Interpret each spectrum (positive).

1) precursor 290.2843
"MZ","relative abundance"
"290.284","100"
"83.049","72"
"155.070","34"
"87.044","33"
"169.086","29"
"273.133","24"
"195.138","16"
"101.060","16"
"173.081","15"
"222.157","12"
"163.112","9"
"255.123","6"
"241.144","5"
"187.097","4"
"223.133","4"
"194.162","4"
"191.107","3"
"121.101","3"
By mass alone: 87.044 C4H7O2+, 83.049 C5H7O+. Retention 8.1 min.

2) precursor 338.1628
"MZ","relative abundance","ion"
"307.121","100","C13H23O6S+"
"293.106","54","C12H21O6S+"
"229.089","38","C11H17O3S+"
"257.085","34","C12H17O4S+"
"303.159","20",""
"321.170","19",""
"289.111","17","C13H21O5S+"
"321.134","15",""
"275.095","14","C12H19O5S+"
"271.100","9","C13H19O4S+"
"193.068","9","C11H13OS+"
"257.154","9",""
"285.149","7",""
"261.115","6","C12H21O4S+"
"275.164","6",""
"239.074","6","C12H15O3S+"
"303.123","6",""
"221.063","5","C12H13O2S+"
Best ion formula, uncertain: C14H28NO6S+. The call may need more than this one scan. Retention 7.0 min.

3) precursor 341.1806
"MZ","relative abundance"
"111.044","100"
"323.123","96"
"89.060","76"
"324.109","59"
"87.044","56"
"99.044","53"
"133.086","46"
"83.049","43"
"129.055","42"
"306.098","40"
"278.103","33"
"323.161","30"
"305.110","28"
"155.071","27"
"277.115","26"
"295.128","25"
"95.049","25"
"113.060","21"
By mass alone: 133.086 C6H13O3+, 129.055 C6H9O3+, 113.060 C6H9O2+, 111.044 C6H7O2+, 99.044 C5H7O2+, 95.049 C6H7O+, 89.060 C4H9O2+, 87.044 C4H7O2+, 83.049 C5H7O+. Commonly read as 133.086 (polyethylene glycol unit), 89.060 (polyethylene glycol unit), though other structures fit. Retention 2.4 min.

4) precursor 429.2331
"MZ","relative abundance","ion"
"111.044","100","C6H7O2+"
"89.060","98","C4H9O2+"
"133.086","66","C6H13O3+"
"87.044","57","C4H7O2+"
"155.070","56","C8H11O3+"
"99.044","35","C5H7O2+"
"83.049","31","C5H7O+"
"81.034","29","C5H5O+"
"95.049","25","C6H7O+"
"113.060","23","C6H9O2+"
"394.114","21",""
"199.097","19","C10H15O4+"
"129.055","18","C6H9O3+"
"412.123","17",""
"151.097","16","C6H15O4+"
"137.060","14","C8H9O2+"
"348.113","13",""
"131.070","13","C6H11O3+"
Likely formula C18H36O11 ([M+H]+, ion C18H37O11+). Class: Organooxygen compounds. Retention 3.1 min.

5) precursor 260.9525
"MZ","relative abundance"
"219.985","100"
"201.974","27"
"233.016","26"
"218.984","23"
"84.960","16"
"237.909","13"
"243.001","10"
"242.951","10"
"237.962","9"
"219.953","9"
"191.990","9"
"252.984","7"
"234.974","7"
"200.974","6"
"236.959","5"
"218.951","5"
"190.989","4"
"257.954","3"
Reads as inorganic or metal-containing ion. Retention 0.6 min.

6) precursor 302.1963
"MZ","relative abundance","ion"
"176.092","100","C7H14NO4+"
"174.076","71","C7H12NO4+"
"144.066","64",""
"132.066","58",""
"302.193","56",""
"116.071","56",""
"158.081","55","C7H12NO3+"
"142.050","54",""
"98.060","29",""
"84.045","22",""
"100.039","15",""
"284.237","13",""
"270.170","10","C14H24NO4+"
"99.117","10","C7H15+"
"159.065","8","C7H11O4+"
"156.066","7","C7H10NO3+"
"111.117","6","C8H15+"
"242.176","6","C13H24NO3+"
The ion is C15H28NO5+. This scan alone may not settle the call. Retention 8.7 min.

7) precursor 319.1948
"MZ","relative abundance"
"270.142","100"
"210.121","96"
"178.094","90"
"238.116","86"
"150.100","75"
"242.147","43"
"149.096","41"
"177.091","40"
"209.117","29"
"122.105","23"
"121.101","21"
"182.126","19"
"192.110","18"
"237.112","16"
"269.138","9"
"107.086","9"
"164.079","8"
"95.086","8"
Best ion formula, uncertain: C15H28NO6+. The selected precursor is its M+1 isotope peak. Retention 9.6 min.

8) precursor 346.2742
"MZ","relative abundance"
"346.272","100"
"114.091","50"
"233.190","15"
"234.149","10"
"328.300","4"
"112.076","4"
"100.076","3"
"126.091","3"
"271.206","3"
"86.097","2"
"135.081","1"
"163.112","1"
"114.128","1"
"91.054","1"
Candidate ion formulas, none certain: C22H36NO2+, score 0.82. Top candidate: [M+H]+ of C22H35NO2. Assuming C22H36NO2+: fragment formulas: 271.206 C19H27O+, 234.149 C14H20NO2+, 233.190 C16H25O+, 126.091 C7H12NO+, 114.091 C6H12NO+, 112.076 C6H10NO+, 100.076 C5H10NO+. Retention 9.4 min.

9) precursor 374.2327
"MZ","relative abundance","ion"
"374.233","100","C22H32NO4+ (precursor)"
"135.080","28","C9H11O+"
"339.143","10",""
"90.091","8","C4H12NO+"
"279.123","7",""
"293.138","7",""
"307.118","6",""
"233.117","6","C14H17O3+"
"321.133","5",""
"261.112","5","C15H17O4+"
"325.128","5",""
"311.149","5",""
"247.097","4","C14H15O4+"
"107.049","4","C7H7O+"
"219.102","4","C13H15O3+"
"357.155","4",""
"321.169","3",""
"289.107","3",""
Best ion formula, uncertain: C22H32NO4+. Retention 6.1 min.

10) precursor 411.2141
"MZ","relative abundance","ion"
"411.214","100","C21H27N6O3+ (precursor)"
"183.099","25","C6H11N6O+"
"139.073","21",""
"135.080","18","C9H11O+"
"277.141","11","C12H17N6O2+"
"165.089","10","C6H9N6+"
"393.202","6","C21H25N6O2+"
"127.073","6",""
"151.073","6",""
"140.080","4",""
"267.138","3",""
"259.132","3","C14H17N3O2+•"
"394.149","3",""
"107.049","3","C7H7O+"
"376.146","3",""
"315.123","3",""
"376.183","2",""
"241.123","2","C16H17O2+"
Likely formula C21H26N6O3 ([M+H]+, ion C21H27N6O3+). Retention 6.2 min.
Chance of each structure for C21H26N6O3 [M+H]+: CC(C)(c1ccc(O)cc1)c1ccc(OCC(O)CNc2nc(N)nc(N)n2)cc1 (in silico) (0.21); other (0.79)

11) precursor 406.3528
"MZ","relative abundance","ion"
"406.353","100","C22H48NO5+ (precursor)"
"300.290","50","C18H38NO2+"
"344.316","23","C20H42NO3+"
"146.118","5","C7H16NO2+"
"132.102","4","C6H14NO2+"
"212.238","2",""
"86.097","2",""
"238.253","2",""
"371.186","2",""
"389.197","2",""
"84.081","2",""
"256.264","1",""
"176.129","1",""
"190.144","1",""
[M+H]+ of C22H47NO5; a weak lead is CCCCCCCCCCCCN(CCOCCO)CCOCCOCCO or something close to it. Retention 8.7 min.
Chance of each structure for C22H47NO5 [M+H]+: CCCCCCCCCCCCN(CCOCCO)CCOCCOCCO (0.66); other (0.34)

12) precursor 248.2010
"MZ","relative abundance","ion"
"248.201","100","C16H26NO+ (precursor)"
"135.081","47","C9H11O+"
"153.091","24",""
"93.070","10","C7H9+"
"139.075","9",""
"166.123","8","C10H16NO+"
"199.097","7",""
"114.128","7","C7H16N+"
"167.071","6",""
"171.102","3",""
"181.086","3",""
"213.112","3",""
"230.191","2","C16H24N+"
"230.116","2",""
"157.086","2",""
"101.060","2",""
"125.060","2",""
"83.086","2","C6H11+"
Best ion formula, uncertain: C16H26NO+. This ion alone may not settle the call. Retention 5.8 min.

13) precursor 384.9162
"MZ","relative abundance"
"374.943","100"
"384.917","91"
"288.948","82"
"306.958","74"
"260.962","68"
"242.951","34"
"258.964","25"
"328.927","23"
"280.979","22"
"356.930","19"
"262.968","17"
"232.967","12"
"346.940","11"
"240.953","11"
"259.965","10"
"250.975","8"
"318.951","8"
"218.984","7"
Reads as inorganic or metal-containing ion. Retention 0.6 min.

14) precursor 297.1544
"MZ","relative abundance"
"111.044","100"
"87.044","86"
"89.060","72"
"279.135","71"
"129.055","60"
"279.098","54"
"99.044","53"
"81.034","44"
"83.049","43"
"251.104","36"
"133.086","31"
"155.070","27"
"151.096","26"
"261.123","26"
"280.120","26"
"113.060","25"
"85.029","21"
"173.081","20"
Mass differences fit C6H10O4 to 151.096. By mass alone: 133.086 C6H13O3+, 89.060 C4H9O2+, 87.044 C4H7O2+, 85.029 C4H5O2+, 83.049 C5H7O+, 81.034 C5H5O+. Commonly read as 133.086 (polyethylene glycol unit), 89.060 (polyethylene glycol unit), though other structures fit. Retention 1.5 min.

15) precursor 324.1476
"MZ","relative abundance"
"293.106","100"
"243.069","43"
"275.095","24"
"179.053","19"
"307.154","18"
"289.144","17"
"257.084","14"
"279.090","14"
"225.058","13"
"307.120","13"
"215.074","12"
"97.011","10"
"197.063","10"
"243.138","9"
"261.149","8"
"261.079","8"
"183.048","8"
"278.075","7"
Mass differences fit CH5N to 293.106, C2H7N to 279.090. Candidate ion formulas, none certain: C13H26NO6S+, score 0.76; C16H23ClN3O2+, score 0.24. Top candidate: [M+H]+ of C13H25NO6S. Assuming C13H26NO6S+: fragment formulas: 293.106 C12H21O6S+, 279.090 C11H19O6S+, 275.095 C12H19O5S+, 261.079 C11H17O5S+, 257.084 C12H17O4S+, 243.069 C11H15O4S+, 225.058 C11H13O3S+, 215.074 C10H15O3S+, 197.063 C10H13O2S+, 179.053 C10H11OS+, 97.011 C5H5S+. Retention 6.5 min.

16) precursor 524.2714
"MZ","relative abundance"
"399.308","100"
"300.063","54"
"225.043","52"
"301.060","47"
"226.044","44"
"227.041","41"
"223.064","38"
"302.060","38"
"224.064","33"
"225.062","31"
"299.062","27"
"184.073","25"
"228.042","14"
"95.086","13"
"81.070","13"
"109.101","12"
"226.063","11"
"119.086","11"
By mass alone: 119.086 C9H11+, 109.101 C8H13+, 95.086 C7H11+, 81.070 C6H9+. Retention 10.7 min.

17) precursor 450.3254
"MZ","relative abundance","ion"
"283.263","100","C18H35O2+"
"123.117","76","C9H15+"
"263.237","74",""
"107.086","57","C8H11+"
"245.227","52","C18H29+"
"95.086","29","C7H11+"
"81.070","29","C6H9+"
"133.101","27","C10H13+"
"151.112","27","C10H15O+"
"401.271","23","C22H41O4S+"
"97.101","22","C7H13+"
"295.263","21","C19H35O2+"
"325.269","21",""
"83.086","20","C6H11+"
"109.101","18","C8H13+"
"121.101","16","C9H13+"
"111.117","14","C8H15+"
"168.139","14","C10H18NO+"
Best ion formula, uncertain: C23H48NO5S+. Retention 11.5 min.

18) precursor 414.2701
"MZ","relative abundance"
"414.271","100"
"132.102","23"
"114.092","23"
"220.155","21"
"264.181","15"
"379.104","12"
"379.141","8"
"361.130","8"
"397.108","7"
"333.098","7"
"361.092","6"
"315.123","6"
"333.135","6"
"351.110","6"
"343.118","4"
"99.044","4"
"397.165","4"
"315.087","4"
By mass alone: 132.102 C6H14NO2+, 114.092 C6H12NO+, 99.044 C5H7O2+. Candidate ion formulas, none certain: C18H40NO9+, score 0.19. Retention 2.8 min.

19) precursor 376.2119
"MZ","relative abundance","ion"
"376.212","100","C21H30NO5+ (precursor)"
"135.081","88","C9H11O+"
"209.117","58","C12H17O3+"
"173.096","22","C12H13O+"
"281.102","10",""
"341.123","9",""
"313.128","9",""
"309.097","8",""
"295.118","8",""
"161.096","8","C11H13O+"
"253.107","7","C13H17O5+"
"341.160","7",""
"263.092","7","C14H15O5+"
"323.149","7",""
"235.096","7","C13H15O4+"
"117.055","7","C5H9O3+"
"107.049","7","C7H7O+"
"221.081","6","C12H13O4+"
Likely Bisphenol A (2,3-dihydroxypropyl) glycidyl ether, CC(C)(c1ccc(OCC(O)CO)cc1)c1ccc(OCC2CO2)cc1 or a close isomer (C21H26O5, [M+NH4]+). Class: Benzene and substituted derivatives. Retention 5.5 min.
Chance of each structure: Bisphenol A (2,3-dihydroxypropyl) glycidyl ether, CC(C)(c1ccc(OCC(O)CO)cc1)c1ccc(OCC2CO2)cc1 as [M+NH4]+ (0.22); CC(C)(c1ccc(OCC(O)CN)cc1)c1ccc(OCC(O)CO)cc1 as [M+H]+ (0.09); other (0.69)

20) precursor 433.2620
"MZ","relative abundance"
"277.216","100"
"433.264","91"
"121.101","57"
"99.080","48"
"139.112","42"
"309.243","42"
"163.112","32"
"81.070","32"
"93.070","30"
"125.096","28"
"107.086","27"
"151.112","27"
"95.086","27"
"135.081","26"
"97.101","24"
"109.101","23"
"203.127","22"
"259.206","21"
Candidate ion formulas, none certain: C22H41O6S+, score 0.82. Top candidate: [M+H]+ of C22H40O6S. Assuming C22H41O6S+: assigned ions: 309.243 C19H33O3+, 277.216 C18H29O2+, 203.127 C10H19O4+, 163.112 C11H15O+, 151.112 C10H15O+, 139.112 C9H15O+, 135.081 C9H11O+, 125.096 C8H13O+, 121.101 C9H13+, 109.101 C8H13+, 107.086 C8H11+, 99.080 C6H11O+, 97.101 C7H13+, 95.086 C7H11+, 93.070 C7H9+, 81.070 C6H9+. Retention 7.7 min.

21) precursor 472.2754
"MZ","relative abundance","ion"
"89.060","100","C4H9O2+"
"133.086","62","C6H13O3+"
"455.248","54","C20H39O11+"
"87.044","50","C4H7O2+"
"111.044","39","C6H7O2+"
"99.044","38","C5H7O2+"
"437.150","26",""
"155.070","26","C8H11O3+"
"419.133","24",""
"391.142","21",""
"83.049","18","C5H7O+"
"373.129","16",""
"173.081","14","C8H13O4+"
"125.060","13","C7H9O2+"
"401.119","12",""
"345.134","11",""
"129.055","11","C6H9O3+"
"95.049","10","C6H7O+"
Likely formula C20H38O11 ([M+NH4]+, ion C20H42NO11+). Retention 3.9 min.
Chance of each structure for C20H38O11 [M+NH4]+: OCCOCCOCCOCCOC1COC2C(OCCOCCOCCO)COC12 (in silico) (0.12); OCCOCCOCCOCCOC=COC=COCCOCCOCCOCCO (in silico) (0.03); other (0.85)

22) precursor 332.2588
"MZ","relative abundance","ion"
"332.258","100","C21H34NO2+ (precursor)"
"233.190","84","C16H25O+"
"257.190","52","C18H25O+"
"100.076","33","C5H10NO+"
"88.076","7","C4H10NO+"
"314.284","6",""
"219.175","6","C15H23O+"
"114.128","5","C7H16N+"
"163.112","5","C11H15O+"
"272.246","4",""
"112.076","4","C6H10NO+"
"296.231","4",""
"186.104","3",""
"135.081","2",""
"297.184","2",""
"95.086","2",""
"278.220","2",""
"164.152","2",""
Likely formula C21H33NO2 ([M+H]+, ion C21H34NO2+). Retention 9.2 min.

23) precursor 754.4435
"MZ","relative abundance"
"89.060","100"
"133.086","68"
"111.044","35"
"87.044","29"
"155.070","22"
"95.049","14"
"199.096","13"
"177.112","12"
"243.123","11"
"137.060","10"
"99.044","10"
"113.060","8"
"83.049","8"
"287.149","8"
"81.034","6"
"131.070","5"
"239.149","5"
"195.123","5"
By mass alone: 155.070 C8H11O3+, 133.086 C6H13O3+, 131.070 C6H11O3+, 113.060 C6H9O2+, 111.044 C6H7O2+, 99.044 C5H7O2+, 95.049 C6H7O+, 89.060 C4H9O2+, 87.044 C4H7O2+, 83.049 C5H7O+, 81.034 C5H5O+. Commonly read as 133.086 (polyethylene glycol unit), 89.060 (polyethylene glycol unit), though other structures fit. Candidate ion formulas, none certain: C32H68NO18+, score 0.40. Retention 4.4 min.

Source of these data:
Source given for the study: environmental samples
Acquired on: Q Exactive
Study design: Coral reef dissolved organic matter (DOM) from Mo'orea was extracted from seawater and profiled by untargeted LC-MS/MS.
Material: seawater DOM (PPL extract)
Method: Q Exactive LC-MS/MS, PPL extract
Setting: coral reef, Mo'orea
Title: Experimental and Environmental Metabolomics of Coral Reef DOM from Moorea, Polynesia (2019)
